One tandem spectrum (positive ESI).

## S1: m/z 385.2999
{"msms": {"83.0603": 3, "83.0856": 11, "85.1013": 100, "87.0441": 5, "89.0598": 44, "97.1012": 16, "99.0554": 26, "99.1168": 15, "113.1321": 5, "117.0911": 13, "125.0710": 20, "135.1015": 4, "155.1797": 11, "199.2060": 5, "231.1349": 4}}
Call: By mass alone: 155.1797 C11H23+, 125.0710 C6H9N2O+, 117.0911 C6H13O2+, 99.1168 C7H15+, 99.0554 C4H7N2O+, 97.1012 C7H13+, 89.0598 C4H9O2+, 87.0441 C4H7O2+, 85.1013 C6H13+, 83.0856 C6H11+. Often a marker: 89.0598 (polyethylene glycol unit); isomers are possible. It comes off at 6.2 min.

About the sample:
Source given for the study: environmental samples
MS platform: Q Exactive
Method: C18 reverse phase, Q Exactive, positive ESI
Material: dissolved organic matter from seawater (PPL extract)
Extract: solid phase extraction (PPL), methanol
Dataset: Lab ETNP 2017 and 2018
